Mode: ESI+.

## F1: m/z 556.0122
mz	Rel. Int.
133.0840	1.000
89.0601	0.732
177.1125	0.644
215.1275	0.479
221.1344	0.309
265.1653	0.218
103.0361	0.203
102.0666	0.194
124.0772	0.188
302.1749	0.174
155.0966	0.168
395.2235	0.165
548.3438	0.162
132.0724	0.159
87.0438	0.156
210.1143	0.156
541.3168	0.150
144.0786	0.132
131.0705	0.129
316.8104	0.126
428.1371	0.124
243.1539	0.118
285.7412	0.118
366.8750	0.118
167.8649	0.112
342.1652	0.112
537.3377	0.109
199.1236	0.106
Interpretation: By mass alone: 131.0705 C6H11O3+, 89.0601 C4H9O2+, 87.0438 C4H7O2+. Elutes at 4.0 min.

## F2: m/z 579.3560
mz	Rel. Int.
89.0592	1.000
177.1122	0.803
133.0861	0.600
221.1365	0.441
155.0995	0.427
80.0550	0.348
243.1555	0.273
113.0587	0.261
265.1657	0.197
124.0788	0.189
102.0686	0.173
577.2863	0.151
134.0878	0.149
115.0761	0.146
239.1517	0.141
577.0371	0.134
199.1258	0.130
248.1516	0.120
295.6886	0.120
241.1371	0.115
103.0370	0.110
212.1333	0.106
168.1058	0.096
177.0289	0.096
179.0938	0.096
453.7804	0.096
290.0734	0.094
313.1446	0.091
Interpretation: Ion formula probably C32H51O9+. A better scan would help confirm this. Elutes at 4.0 min.

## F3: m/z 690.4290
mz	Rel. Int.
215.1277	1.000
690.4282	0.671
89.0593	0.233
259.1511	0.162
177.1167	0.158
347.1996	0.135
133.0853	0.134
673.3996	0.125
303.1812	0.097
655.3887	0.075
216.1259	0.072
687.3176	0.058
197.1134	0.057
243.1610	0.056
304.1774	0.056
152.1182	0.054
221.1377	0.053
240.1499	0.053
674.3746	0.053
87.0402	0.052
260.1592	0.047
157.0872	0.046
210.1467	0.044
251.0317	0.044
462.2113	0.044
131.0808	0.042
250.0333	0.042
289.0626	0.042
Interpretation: Likely formula C31H60O15 ([M+NH4]+, ion C31H64NO15+). (p = 0.90). Elutes at 4.0 min.
Peaks: 690.4282 C31H64NO15+ precursor; 673.3996 C31H61O15+ loss of NH3; 655.3887 C31H59O14+ loss of H2O + NH3; 347.1996 C24H27O2+; 303.1812 C15H27O6+; 250.0333 C11H8NO6+; 221.1377 C10H21O5+; 215.1277 C11H19O4+; 133.0853 C6H13O3+; 89.0593 C4H9O2+
Possible structures for C31H60O15 [M+NH4]+ (probability): O=C(O)CCCCCCCC(=O)OCCOCCOCCOCCOCCOCCOCCOCCOCCOCCOCCO (in silico) (19%); none of these (81%)

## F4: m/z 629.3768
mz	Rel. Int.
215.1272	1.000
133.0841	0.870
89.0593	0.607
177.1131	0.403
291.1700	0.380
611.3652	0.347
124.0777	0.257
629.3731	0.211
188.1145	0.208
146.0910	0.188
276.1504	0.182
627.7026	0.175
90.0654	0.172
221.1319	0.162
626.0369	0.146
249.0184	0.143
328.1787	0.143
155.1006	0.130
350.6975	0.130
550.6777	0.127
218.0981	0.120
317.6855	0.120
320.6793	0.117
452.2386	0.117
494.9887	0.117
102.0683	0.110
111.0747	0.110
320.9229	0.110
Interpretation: Ion formula probably C29H57O14+. A better scan would help confirm this. Some main peaks are unassigned, so the spectrum may be mixed. Elutes at 4.1 min.

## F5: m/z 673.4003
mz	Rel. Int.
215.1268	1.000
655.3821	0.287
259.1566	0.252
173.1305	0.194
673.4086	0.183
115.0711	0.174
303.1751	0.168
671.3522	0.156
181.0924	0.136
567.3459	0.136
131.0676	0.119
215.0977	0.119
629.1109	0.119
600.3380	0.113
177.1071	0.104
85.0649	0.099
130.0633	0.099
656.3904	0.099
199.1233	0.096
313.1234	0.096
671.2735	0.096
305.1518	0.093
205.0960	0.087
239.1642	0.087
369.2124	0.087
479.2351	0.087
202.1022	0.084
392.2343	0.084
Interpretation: Ion formula probably C31H61O15+. A better scan would help confirm this. Elutes at 4.1 min.

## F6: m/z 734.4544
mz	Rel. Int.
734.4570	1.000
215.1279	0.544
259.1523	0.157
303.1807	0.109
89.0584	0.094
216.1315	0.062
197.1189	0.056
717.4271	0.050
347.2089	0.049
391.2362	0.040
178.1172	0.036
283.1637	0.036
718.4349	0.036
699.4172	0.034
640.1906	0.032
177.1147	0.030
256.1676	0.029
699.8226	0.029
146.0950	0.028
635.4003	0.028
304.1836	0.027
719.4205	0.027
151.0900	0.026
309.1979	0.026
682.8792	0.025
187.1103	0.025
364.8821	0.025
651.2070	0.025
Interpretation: Likely formula C33H64O16 ([M+NH4]+, ion C33H68NO16+). (p = 0.88). Elutes at 4.1 min.
Peaks: 734.4570 C33H68NO16+ precursor; 717.4271 C33H65O16+ loss of NH3; 699.4172 C33H63O15+ loss of H2O + NH3; 635.4003 C32H59O12+ loss of CH9NO4; 303.1807 C15H27O6+; 259.1523 C13H23O5+; 256.1676 C17H22NO+; 215.1279 C11H19O4+; 197.1189 C14H15N+•; 187.1103 C13H15O+
Possible structures for C33H64O16 [M+NH4]+ (probability): O=C(O)CCCCCCCC(=O)OCCOCCOCCOCCOCCOCCOCCOCCOCCOCCOCCOCCO (in silico) (19%); none of these (81%)

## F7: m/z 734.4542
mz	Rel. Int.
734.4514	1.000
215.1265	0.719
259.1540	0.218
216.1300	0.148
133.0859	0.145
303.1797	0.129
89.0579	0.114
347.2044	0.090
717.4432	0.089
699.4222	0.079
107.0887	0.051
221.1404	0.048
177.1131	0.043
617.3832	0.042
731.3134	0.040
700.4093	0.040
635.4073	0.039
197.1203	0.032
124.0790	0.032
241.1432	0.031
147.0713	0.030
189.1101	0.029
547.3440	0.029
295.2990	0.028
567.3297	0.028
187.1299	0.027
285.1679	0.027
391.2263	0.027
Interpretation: Likely formula C33H64O16 ([M+NH4]+, ion C33H68NO16+). (p = 0.90). Elutes at 4.1 min.
Peaks: 734.4514 C33H68NO16+ precursor; 700.4093 C32H62NO15+ loss of CH6O; 347.2044 C17H31O7+; 303.1797 C15H27O6+; 259.1540 C13H23O5+; 241.1432 C13H21O4+; 215.1265 C11H19O4+; 133.0859 C6H13O3+
Possible structures for C33H64O16 [M+NH4]+ (probability): O=C(O)CCCCCCCC(=O)OCCOCCOCCOCCOCCOCCOCCOCCOCCOCCOCCOCCO (in silico) (19%); none of these (81%)

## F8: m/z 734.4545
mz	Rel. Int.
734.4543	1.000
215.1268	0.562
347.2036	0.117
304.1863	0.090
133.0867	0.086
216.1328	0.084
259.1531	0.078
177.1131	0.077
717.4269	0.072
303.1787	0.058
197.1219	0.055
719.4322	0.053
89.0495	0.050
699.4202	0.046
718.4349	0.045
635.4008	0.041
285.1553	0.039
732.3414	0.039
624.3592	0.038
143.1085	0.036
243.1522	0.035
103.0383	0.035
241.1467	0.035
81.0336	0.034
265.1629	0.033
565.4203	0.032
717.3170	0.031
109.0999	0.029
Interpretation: Likely formula C33H64O16 ([M+NH4]+, ion C33H68NO16+). (p = 0.87). Elutes at 4.1 min.
Peaks: 717.4269 C33H65O16+ loss of NH3; 635.4008 C32H59O12+ loss of CH9NO4; 347.2036 C17H31O7+; 303.1787 C15H27O6+; 285.1553 C11H25O8+; 265.1629 C12H25O6+; 259.1531 C13H23O5+; 215.1268 C11H19O4+; 103.0383 C4H7O3+; 81.0336 C5H5O+
Possible structures for C33H64O16 [M+NH4]+ (probability): O=C(O)CCCCCCCC(=O)OCCOCCOCCOCCOCCOCCOCCOCCOCCOCCOCCOCCO (in silico) (19%); none of these (81%)

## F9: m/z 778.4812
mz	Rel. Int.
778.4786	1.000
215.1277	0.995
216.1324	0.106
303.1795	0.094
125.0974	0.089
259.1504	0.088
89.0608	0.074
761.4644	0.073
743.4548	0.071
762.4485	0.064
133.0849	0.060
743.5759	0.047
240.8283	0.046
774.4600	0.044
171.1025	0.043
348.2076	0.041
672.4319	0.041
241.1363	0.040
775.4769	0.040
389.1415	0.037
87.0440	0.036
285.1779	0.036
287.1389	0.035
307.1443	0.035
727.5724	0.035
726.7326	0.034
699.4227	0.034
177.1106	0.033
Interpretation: Likely formula C35H68O17 ([M+NH4]+, ion C35H72NO17+). A better scan would help confirm this. (p = 0.89). Elutes at 4.1 min.
Peaks: 778.4786 C35H72NO17+ precursor; 762.4485 C34H68NO17+ loss of CH4; 303.1795 C15H27O6+; 215.1277 C11H19O4+; 133.0849 C6H13O3+
Possible structures for C35H68O17 [M+NH4]+ (probability): O=C(O)CCCCCCCC(=O)OCCOCCOCCOCCOCCOCCOCCOCCOCCOCCOCCOCCOCCO (in silico) (17%); none of these (83%)

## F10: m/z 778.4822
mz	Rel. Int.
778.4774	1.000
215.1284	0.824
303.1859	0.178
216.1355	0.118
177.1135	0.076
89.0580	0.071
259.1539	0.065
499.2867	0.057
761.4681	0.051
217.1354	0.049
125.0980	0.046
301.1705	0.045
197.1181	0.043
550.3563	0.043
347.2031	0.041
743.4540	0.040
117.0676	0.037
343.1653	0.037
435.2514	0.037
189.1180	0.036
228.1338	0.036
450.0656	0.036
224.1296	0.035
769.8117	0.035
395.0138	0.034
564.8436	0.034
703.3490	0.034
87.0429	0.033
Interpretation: Likely formula C35H68O17 ([M+NH4]+, ion C35H72NO17+). A better scan would help confirm this. (p = 0.88). Elutes at 4.1 min.
Peaks: 778.4774 C35H72NO17+ precursor; 259.1539 C13H23O5+; 215.1284 C11H19O4+
Possible structures for C35H68O17 [M+NH4]+ (probability): O=C(O)CCCCCCCC(=O)OCCOCCOCCOCCOCCOCCOCCOCCOCCOCCOCCOCCOCCO (in silico) (16%); none of these (84%)

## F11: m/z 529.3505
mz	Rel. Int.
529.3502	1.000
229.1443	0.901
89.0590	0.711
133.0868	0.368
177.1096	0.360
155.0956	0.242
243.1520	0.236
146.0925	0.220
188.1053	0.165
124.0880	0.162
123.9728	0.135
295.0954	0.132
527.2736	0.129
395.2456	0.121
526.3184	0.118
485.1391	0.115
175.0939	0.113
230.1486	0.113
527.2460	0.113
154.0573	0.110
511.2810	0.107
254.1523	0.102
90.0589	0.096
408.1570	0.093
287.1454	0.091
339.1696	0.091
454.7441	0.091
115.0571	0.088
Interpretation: By mass alone: 89.0590 C4H9O2+. Elutes at 4.2 min.

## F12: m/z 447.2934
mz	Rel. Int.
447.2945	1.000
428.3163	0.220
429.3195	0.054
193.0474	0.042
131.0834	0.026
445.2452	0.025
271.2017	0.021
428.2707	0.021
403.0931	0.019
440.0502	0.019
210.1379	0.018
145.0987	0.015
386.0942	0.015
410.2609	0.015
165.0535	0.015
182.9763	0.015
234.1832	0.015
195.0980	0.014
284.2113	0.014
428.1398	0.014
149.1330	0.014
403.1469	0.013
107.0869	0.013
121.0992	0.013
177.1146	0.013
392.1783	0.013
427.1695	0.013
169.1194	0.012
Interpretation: Ion formula probably C21H44NaO8+. Another ion of the same compound would help confirm this. Elutes at 4.2 min.

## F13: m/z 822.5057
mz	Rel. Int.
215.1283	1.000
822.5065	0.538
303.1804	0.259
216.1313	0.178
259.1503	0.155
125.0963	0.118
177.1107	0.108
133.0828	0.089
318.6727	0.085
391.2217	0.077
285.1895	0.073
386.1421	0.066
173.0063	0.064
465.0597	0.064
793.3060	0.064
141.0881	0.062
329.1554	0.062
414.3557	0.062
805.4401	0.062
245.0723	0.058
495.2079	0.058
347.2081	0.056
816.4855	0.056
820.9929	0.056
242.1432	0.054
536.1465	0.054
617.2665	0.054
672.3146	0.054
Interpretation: Likely formula C37H72O18 ([M+NH4]+, ion C37H76NO18+). A better scan would help confirm this. (p = 0.84). Elutes at 4.2 min.
Peaks: 822.5065 C37H76NO18+ precursor; 414.3557 C24H48NO4+; 386.1421 C17H24NO9+; 303.1804 C15H27O6+; 215.1283 C11H19O4+; 125.0963 C8H13O+
Possible structures for C37H72O18 [M+NH4]+ (probability): O=C(O)CCCCCCCC(=O)OCCOCCOCCOCCOCCOCCOCCOCCOCCOCCOCCOCCOCCOCCO (in silico) (16%); none of these (84%)

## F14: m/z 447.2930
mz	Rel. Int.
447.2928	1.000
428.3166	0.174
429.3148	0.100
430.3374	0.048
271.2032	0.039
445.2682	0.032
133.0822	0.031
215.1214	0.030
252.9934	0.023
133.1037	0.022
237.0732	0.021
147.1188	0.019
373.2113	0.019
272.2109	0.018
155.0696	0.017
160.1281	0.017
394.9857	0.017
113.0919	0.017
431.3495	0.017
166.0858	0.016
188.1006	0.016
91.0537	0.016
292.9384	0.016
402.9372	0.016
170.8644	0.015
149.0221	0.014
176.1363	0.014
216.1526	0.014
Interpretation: Ion formula probably C21H44NaO8+. Another ion of the same compound would help confirm this. Elutes at 4.2 min.

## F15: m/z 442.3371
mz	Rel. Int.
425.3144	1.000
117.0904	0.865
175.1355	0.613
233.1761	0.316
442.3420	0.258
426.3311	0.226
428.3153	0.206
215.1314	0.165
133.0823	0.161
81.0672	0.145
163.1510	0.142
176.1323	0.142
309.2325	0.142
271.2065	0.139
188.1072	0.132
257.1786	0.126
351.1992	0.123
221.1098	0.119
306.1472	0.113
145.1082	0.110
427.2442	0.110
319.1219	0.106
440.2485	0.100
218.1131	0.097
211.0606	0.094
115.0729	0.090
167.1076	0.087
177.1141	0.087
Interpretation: Ion formula probably C21H48NO8+. Elutes at 4.2 min.

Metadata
Sample origin: Homo sapiens
Instrument: maXis impact HD
Method: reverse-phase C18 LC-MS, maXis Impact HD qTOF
Extract: 90% ethanol-water
Material: stool (fecal swab)
Dataset: American Gut Phase 1 - Metabolomics
Tags: human, stool, fecal, metabolome
Repository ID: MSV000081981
